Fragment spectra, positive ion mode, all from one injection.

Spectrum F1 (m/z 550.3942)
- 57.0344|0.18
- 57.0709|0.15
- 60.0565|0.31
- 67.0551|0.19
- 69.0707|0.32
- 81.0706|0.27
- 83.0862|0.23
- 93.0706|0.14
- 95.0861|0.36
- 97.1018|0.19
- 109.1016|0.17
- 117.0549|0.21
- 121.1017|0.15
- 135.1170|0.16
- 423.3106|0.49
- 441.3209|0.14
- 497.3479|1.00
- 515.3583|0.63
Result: Mass differences fit H2O + NH3 to 515.3583. Ranked ion formulas (unconfirmed): C28H56NO9+, score 0.59. If C28H56NO9+: main product ions: 515.3583 C28H51O8+, 497.3479 C28H49O7+, 441.3209 C25H45O6+, 423.3106 C25H43O5+, 135.1170 C10H15+, 121.1017 C9H13+, 117.0549 C5H9O3+, 109.1016 C8H13+, 97.1018 C7H13+, 95.0861 C7H11+, 93.0706 C7H9+, 83.0862 C6H11+, 81.0706 C6H9+, 69.0707 C5H9+, 67.0551 C5H7+, 57.0709 C4H9+, 57.0344 C3H5O+. Energy setting: 27.5.

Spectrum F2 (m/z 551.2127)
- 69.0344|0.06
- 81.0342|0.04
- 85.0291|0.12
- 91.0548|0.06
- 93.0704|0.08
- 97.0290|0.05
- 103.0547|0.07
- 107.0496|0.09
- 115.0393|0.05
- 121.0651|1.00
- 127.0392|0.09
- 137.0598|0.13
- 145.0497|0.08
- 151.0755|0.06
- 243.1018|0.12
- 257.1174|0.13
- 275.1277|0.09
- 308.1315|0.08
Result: Ranked ion formulas (unconfirmed): C27H35O12+, score 0.77. If C27H35O12+: main product ions: 275.1277 C16H19O4+, 257.1174 C16H17O3+, 243.1018 C15H15O3+, 151.0755 C9H11O2+, 145.0497 C6H9O4+, 137.0598 C8H9O2+, 127.0392 C6H7O3+, 121.0651 C8H9O+, 115.0393 C5H7O3+, 107.0496 C7H7O+, 103.0547 C8H7+, 97.0290 C5H5O2+, 93.0704 C7H9+, 91.0548 C7H7+, 85.0291 C4H5O2+, 81.0342 C5H5O+, 69.0344 C4H5O+. Energy setting: 27.5.

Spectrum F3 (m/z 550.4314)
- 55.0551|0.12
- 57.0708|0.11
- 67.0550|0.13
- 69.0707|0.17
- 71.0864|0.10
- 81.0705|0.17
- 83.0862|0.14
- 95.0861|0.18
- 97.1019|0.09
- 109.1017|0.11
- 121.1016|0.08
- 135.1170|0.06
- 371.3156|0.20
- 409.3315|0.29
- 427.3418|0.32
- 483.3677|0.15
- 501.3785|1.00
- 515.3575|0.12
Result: Fragments with one fitting formula: 135.1170 C10H15+, 121.1016 C9H13+, 109.1017 C8H13+, 95.0861 C7H11+, 81.0705 C6H9+. Ranked ion formulas (unconfirmed): C29H60NO8+, score 0.35. Energy setting: 27.5.

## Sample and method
Organism listed for the study: Stemona japonica
MS platform: Q Exactive
Dataset: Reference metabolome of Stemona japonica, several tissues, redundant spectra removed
